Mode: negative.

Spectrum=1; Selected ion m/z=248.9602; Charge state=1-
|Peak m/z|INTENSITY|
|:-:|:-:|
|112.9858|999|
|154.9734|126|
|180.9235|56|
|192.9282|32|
Likely inorganic or metal-containing ion. A better scan would help confirm this. Confidence 0.78. It comes off at 464 s. Energy setting: 30.

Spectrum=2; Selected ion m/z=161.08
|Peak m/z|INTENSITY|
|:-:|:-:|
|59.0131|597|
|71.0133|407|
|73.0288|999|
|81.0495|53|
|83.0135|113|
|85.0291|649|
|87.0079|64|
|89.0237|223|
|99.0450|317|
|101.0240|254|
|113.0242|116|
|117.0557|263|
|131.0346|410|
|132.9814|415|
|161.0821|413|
Fragments with one fitting formula: 131.0346 C5H7O4-, 117.0557 C5H9O3-, 101.0240 C4H5O3-, 99.0450 C5H7O2-, 85.0291 C4H5O2-, 71.0133 C3H3O2-. The spectrum may be mixed. It comes off at 453 s. Energy setting: 30.

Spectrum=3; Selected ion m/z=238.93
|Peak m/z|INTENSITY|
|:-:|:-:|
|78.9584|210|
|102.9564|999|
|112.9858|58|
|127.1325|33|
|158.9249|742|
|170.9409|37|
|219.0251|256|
Likely inorganic or metal-containing ion. Confidence 0.80. The spectrum may be mixed. It comes off at 451 s. Energy setting: 30.

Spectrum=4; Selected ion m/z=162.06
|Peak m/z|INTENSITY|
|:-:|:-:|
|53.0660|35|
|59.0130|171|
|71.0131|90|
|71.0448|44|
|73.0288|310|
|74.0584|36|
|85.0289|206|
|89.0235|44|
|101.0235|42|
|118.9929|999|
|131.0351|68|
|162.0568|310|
Fragments with one fitting formula: 85.0289 C4H5O2-. It comes off at 456 s. Energy setting: 30.

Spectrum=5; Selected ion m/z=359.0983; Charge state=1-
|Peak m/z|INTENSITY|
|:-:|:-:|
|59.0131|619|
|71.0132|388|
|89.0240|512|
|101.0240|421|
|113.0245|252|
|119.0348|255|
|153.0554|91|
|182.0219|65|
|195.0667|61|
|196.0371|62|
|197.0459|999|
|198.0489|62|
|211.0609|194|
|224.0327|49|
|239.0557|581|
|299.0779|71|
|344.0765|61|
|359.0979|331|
Fragments with one fitting formula: 153.0554 C8H9O3-, 119.0348 C4H7O4-, 113.0245 C5H5O3-, 101.0240 C4H5O3-, 89.0240 C3H5O3-. Commonly read as 113.0245 (hexuronic acid or hexose fragment), 89.0240 (lactate), though other structures fit. It comes off at 460 s. Energy setting: 30.

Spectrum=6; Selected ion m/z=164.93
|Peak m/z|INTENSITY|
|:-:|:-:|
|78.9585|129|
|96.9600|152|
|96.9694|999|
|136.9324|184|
Likely inorganic or metal-containing ion. Confidence 0.80. The spectrum may be mixed. It comes off at 452 s. Energy setting: 30.

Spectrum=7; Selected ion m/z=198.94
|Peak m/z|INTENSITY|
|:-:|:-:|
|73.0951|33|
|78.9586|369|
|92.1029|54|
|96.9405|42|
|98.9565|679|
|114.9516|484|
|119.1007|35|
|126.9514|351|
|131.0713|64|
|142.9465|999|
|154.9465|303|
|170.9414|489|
Likely inorganic or metal-containing ion. Confidence 0.80. It comes off at 456 s. Energy setting: 30.

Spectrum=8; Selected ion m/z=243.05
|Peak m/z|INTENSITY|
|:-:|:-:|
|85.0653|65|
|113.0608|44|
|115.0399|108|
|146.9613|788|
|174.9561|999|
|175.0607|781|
Likely inorganic or metal-containing ion. Confidence 0.80. The spectrum may be mixed. It comes off at 452 s. Energy setting: 30.

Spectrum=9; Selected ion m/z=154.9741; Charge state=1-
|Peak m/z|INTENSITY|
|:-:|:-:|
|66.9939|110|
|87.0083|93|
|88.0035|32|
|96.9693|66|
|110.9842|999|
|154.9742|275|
Fragments with one fitting formula: 87.0083 C3H3O3-. It comes off at 465 s. Energy setting: 30.

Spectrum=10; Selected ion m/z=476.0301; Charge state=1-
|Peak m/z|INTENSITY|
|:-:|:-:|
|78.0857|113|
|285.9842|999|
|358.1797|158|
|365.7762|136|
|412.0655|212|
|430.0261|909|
No confident match or formula. It comes off at 461 s. Energy setting: 30.

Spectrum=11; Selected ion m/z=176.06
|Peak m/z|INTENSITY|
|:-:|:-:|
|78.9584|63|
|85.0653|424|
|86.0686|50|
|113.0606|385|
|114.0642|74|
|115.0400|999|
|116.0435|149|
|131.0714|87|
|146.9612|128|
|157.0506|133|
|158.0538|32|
Fragments with one fitting formula: 113.0606 C6H9O2-, 85.0653 C5H9O-. It comes off at 455 s. Energy setting: 30.

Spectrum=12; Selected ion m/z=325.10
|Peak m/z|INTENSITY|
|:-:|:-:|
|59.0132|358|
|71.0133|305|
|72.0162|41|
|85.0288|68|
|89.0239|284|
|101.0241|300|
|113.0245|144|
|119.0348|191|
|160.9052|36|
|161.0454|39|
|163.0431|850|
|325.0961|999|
Fragments with one fitting formula: 119.0348 C4H7O4-, 113.0245 C5H5O3-, 101.0241 C4H5O3-, 89.0239 C3H5O3-, 71.0133 C3H3O2-. Commonly read as 113.0245 (hexuronic acid or hexose fragment), 89.0239 (lactate), though other structures fit. It comes off at 457 s. Energy setting: 30.

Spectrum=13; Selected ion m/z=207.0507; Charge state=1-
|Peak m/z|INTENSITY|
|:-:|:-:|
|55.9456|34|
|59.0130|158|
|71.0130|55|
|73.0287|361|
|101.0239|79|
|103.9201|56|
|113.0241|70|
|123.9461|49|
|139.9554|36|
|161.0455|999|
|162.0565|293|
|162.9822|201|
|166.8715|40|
Fragments with one fitting formula: 161.0455 C6H9O5-, 113.0241 C5H5O3-, 101.0239 C4H5O3-. Commonly read as 161.0455 (hexose fragment), though other structures fit. It comes off at 460 s. Energy setting: 30.

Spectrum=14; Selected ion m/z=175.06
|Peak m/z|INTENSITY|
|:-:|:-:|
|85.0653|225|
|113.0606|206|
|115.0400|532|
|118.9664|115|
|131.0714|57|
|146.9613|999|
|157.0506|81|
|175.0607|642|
Fragments with one fitting formula: 157.0506 C7H9O4-, 131.0714 C6H11O3-, 115.0400 C5H7O3-, 113.0606 C6H9O2-, 85.0653 C5H9O-. The spectrum may be mixed. It comes off at 452 s. Energy setting: 30.

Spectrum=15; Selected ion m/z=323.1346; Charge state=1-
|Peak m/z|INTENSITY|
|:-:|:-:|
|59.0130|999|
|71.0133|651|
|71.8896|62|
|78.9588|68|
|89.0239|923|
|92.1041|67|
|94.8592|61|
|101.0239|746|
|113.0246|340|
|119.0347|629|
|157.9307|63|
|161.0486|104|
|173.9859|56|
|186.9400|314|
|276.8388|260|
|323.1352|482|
Fragments with one fitting formula: 119.0347 C4H7O4-, 113.0246 C5H5O3-, 101.0239 C4H5O3-, 89.0239 C3H5O3-, 71.0133 C3H3O2-. Commonly read as 113.0246 (hexuronic acid or hexose fragment), 89.0239 (lactate), though other structures fit. It comes off at 459 s. Energy setting: 30.

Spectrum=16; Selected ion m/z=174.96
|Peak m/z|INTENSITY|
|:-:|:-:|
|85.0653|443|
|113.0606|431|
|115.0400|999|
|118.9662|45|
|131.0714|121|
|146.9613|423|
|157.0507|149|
No annotation. It comes off at 454 s. Energy setting: 30.

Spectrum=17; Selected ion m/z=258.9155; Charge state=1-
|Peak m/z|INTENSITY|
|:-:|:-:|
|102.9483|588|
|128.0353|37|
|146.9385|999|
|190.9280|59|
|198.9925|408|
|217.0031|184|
Likely inorganic or metal-containing ion. Confidence 0.80. It comes off at 451 s. Energy setting: 30.

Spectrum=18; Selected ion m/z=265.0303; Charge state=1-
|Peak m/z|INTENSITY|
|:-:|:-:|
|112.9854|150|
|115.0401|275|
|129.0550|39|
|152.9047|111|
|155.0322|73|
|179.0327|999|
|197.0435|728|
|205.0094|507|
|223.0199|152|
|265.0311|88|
Unassigned. It comes off at 452 s. Energy setting: 30.

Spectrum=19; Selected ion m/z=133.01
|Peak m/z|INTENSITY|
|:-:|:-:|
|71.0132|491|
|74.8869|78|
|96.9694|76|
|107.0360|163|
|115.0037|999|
Not annotated. It comes off at 457 s. Energy setting: 30.

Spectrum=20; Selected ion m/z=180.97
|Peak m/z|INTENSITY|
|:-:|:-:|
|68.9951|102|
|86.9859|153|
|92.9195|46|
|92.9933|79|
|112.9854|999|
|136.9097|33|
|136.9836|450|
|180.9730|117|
Likely inorganic or metal-containing ion. Confidence 0.80. It comes off at 462 s. Energy setting: 30.

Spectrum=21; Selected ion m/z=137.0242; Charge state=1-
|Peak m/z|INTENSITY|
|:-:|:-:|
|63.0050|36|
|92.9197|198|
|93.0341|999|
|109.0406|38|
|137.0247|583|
Fragments with one fitting formula: 93.0341 C6H5O-. Commonly read as 93.0341 (phenolate), though other structures fit. It comes off at 462 s. Energy setting: 30.

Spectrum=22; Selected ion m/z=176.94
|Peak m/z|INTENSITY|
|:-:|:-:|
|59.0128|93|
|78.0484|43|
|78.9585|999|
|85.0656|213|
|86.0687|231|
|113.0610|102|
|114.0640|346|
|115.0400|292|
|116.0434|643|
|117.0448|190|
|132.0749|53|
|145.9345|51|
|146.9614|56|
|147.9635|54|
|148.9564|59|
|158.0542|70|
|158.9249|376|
Likely inorganic or metal-containing ion. A better scan would help confirm this. Confidence 0.78. It comes off at 457 s. Energy setting: 30.

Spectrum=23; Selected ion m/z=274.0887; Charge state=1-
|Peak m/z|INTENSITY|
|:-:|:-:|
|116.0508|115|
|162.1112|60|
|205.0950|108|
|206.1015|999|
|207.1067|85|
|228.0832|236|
Fragments with one fitting formula: 116.0508 C8H6N-. It comes off at 467 s. Energy setting: 30.

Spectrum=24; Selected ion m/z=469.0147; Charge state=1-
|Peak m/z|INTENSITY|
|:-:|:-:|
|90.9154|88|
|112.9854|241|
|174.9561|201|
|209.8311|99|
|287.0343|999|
Likely inorganic or metal-containing ion. Confidence 0.65. It comes off at 466 s. Energy setting: 30.

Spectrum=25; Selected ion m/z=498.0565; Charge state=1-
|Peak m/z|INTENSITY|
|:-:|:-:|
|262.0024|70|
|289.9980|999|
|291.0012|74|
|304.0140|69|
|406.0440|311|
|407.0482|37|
Unassigned. It comes off at 459 s. Energy setting: 30.

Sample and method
Sample origin: Zea mays
Mass spectrometer: Thermo Q Exactive Orbitrap
Preparation in this study: Reversed phase LC on ACE Excel 2 C18-PFP column (100 x 2.1 mm, 2 um), Thermo Q Exactive Orbitrap, positive and negative mode.
Method: negative mode
Material: Maize kernel
Treatment: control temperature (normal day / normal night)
Time: 16 days after pollination
Run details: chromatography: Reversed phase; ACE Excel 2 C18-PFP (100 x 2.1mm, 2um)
Project: 2014 Biotron Experiment Metabolites
